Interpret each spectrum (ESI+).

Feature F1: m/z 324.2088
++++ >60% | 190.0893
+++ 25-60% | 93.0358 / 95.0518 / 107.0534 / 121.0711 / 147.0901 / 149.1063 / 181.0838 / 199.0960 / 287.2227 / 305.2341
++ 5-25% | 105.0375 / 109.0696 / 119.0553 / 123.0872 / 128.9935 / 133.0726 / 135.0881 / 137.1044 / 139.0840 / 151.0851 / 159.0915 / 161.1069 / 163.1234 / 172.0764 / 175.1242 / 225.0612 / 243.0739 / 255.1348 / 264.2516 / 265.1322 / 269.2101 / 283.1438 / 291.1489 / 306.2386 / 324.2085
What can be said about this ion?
Small ions: 163.1234 C10H15N2+. Formula: undetermined. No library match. RT = 360 s

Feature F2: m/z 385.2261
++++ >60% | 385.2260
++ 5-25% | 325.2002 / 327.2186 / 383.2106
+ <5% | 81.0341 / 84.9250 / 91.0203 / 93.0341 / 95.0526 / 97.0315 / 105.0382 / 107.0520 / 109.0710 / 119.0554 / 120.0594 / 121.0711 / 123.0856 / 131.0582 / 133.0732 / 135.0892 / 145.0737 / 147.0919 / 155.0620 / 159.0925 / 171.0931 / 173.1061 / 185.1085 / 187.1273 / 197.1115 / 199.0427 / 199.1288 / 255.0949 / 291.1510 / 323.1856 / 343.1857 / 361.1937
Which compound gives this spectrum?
Small ions: 93.0341 C6H5O+. Formula: undetermined. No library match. RT = 360 s

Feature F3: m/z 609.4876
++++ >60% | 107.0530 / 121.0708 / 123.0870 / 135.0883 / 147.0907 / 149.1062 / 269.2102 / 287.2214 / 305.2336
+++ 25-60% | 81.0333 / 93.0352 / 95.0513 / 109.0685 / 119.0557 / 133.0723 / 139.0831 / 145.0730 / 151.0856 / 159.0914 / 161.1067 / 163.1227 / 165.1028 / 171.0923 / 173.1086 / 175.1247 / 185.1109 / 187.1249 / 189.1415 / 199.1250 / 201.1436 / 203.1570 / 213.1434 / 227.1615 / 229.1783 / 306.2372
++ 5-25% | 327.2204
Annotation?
Small ions: 165.1028 C9H13N2O+, 163.1227 C10H15N2+, 81.0333 C5H5O+. Formula: undetermined. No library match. RT = 362 s

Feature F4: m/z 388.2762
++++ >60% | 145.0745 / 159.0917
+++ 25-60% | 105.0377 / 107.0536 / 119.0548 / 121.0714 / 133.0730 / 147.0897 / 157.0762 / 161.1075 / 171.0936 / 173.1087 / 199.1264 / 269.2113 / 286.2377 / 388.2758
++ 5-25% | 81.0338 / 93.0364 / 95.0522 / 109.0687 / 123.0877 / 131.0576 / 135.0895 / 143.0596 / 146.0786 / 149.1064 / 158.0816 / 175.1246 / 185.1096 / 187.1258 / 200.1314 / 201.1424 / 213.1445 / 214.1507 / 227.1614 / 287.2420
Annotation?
Small ions: 157.0762 C10H9N2+, 81.0338 C5H5O+. Formula: undetermined. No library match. RT = 413 s

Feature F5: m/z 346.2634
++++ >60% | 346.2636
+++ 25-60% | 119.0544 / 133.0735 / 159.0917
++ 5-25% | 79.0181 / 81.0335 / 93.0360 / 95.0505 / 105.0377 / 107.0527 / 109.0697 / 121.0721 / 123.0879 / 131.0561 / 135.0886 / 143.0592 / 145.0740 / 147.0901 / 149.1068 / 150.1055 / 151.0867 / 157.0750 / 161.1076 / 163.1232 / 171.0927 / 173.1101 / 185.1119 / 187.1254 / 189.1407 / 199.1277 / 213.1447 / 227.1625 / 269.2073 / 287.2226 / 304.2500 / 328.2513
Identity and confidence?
Precursor loses H2O to 328.2513. Small ions: 81.0335 C5H5O+, 79.0181 C5H3O+. Formula: undetermined. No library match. RT = 419 s

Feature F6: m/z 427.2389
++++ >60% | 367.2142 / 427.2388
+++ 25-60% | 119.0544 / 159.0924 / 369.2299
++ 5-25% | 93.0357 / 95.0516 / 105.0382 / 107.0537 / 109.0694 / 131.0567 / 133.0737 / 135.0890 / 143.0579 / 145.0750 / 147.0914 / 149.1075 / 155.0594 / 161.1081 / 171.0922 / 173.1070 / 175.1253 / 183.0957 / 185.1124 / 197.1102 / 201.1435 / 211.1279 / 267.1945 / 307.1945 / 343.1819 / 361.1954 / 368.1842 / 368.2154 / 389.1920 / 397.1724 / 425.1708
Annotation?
Small ions: 171.0922 C11H11N2+, 149.1075 C9H13N2+. Formula: undetermined. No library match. RT = 426 s

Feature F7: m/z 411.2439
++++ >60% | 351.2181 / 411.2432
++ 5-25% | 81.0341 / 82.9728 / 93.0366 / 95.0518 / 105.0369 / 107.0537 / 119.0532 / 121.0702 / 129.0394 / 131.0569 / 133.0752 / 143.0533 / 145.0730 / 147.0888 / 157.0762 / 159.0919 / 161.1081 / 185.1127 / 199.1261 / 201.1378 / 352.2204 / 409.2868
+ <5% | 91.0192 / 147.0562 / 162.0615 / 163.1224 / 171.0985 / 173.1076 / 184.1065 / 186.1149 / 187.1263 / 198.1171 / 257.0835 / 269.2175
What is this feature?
Small ions: 163.1224 C10H15N2+, 157.0762 C10H9N2+. Formula: undetermined. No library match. RT = 438 s

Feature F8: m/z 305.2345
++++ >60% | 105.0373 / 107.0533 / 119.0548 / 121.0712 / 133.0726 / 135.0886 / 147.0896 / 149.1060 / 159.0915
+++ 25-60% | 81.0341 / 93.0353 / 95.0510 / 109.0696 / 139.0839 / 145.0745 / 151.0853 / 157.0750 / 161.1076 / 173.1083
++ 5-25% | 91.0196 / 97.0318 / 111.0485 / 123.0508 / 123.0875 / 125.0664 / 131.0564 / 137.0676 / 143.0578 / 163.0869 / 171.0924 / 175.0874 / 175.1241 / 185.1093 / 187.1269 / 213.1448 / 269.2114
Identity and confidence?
Formula: undetermined. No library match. RT = 456 s

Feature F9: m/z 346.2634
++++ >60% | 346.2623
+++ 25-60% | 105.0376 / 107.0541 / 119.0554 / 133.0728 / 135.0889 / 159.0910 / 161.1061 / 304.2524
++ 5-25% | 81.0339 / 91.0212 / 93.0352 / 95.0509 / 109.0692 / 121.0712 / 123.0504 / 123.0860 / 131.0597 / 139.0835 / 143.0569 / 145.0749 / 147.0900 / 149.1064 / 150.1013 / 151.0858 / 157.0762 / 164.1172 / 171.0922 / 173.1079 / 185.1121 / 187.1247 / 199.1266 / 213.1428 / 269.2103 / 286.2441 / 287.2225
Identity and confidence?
Precursor loses C2H2O to 304.2524. Small ions: 81.0339 C5H5O+. Formula: undetermined. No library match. RT = 469 s

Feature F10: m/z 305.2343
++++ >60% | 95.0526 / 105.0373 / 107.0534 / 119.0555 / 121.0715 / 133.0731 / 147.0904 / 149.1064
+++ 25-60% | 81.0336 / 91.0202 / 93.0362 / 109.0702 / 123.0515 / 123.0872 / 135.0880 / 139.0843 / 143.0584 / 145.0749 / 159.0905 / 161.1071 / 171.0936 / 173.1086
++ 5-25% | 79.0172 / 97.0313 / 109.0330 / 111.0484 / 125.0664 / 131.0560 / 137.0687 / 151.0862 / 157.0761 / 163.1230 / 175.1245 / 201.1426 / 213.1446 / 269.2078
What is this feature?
Small ions: 163.1230 C10H15N2+, 151.0862 C8H11N2O+, 81.0336 C5H5O+. Formula: undetermined. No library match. RT = 496 s

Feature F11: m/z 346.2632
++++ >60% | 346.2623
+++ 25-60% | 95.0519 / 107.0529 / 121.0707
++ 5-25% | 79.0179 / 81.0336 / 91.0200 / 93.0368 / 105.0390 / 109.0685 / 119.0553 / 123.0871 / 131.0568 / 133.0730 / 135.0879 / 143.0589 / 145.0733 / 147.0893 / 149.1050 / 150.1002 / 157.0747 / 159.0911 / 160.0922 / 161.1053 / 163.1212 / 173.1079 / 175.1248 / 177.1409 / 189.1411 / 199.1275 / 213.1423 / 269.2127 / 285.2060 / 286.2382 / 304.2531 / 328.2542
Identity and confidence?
Precursor loses C2H2O to 304.2531. Small ions: 81.0336 C5H5O+, 79.0179 C5H3O+. Formula: undetermined. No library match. RT = 507 s

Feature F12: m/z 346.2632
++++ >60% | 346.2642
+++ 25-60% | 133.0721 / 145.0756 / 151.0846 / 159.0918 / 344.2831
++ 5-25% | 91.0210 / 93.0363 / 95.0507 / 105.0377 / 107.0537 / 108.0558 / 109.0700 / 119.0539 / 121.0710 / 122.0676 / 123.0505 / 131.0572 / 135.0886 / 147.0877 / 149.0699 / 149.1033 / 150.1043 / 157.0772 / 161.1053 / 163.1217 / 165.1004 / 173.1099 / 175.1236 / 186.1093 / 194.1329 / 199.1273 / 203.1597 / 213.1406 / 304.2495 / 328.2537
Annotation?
Small ions: 145.0756 C9H9N2+, 108.0558 C5H6N3+. Formula: undetermined. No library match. RT = 552 s

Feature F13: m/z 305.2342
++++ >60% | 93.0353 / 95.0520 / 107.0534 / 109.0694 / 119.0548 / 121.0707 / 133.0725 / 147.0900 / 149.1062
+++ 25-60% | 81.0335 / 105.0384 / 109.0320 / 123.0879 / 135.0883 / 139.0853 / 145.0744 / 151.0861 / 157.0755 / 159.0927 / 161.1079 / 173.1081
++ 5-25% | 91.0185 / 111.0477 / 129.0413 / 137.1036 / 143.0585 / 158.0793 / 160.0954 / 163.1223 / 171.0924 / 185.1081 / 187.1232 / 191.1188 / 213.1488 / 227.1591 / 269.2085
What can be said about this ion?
Small ions: 81.0335 C5H5O+. Formula: undetermined. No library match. RT = 570 s

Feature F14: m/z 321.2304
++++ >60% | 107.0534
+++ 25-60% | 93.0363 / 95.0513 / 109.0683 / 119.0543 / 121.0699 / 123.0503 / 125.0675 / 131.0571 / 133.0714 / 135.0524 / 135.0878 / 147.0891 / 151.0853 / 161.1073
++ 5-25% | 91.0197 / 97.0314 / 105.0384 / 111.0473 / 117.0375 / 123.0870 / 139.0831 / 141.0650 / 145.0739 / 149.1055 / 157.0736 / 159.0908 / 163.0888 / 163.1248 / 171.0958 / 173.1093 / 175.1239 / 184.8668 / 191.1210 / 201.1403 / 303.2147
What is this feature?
Formula: undetermined. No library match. RT = 574 s

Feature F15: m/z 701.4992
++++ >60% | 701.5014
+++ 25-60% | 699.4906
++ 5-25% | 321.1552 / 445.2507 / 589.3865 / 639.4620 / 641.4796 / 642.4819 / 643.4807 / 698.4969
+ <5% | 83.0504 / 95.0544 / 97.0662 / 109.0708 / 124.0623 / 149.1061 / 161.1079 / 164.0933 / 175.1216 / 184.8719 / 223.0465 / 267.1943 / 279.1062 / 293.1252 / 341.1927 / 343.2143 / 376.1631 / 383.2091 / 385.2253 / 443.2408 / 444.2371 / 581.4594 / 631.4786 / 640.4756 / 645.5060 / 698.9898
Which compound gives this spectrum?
Small ions: 164.0933 C7H10N5+. Formula: undetermined. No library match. RT = 587 s

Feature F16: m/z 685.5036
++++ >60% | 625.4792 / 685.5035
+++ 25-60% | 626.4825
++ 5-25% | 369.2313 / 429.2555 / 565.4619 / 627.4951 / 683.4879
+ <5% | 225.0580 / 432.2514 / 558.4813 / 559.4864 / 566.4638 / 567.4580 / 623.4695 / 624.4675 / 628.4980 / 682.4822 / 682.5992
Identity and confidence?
C40H70NaO7+; most likely C40H70O7 as [M+Na]+. No structure assigned. (p = 0.88). RT = 614 s.
Assigned peaks: 685.5035 = precursor | 627.4951 = C38H68NaO5+ | 625.4792 = C38H66NaO5+ | 565.4619 = C38H61O3+

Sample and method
Species: Sarcophyton glaucum
MS platform: maXis
Run details: method: C18 reverse phase, ESI positive, maXis; strain: S. glaucum clade D; latitude and longitude as deposited: 7.34 N, 134.43 E; setting: Pinchers; material: soft coral crude extract; extract: dichloromethane-methanol (1:1)
Project: Sarcophyton coral samples from Palau
Tags: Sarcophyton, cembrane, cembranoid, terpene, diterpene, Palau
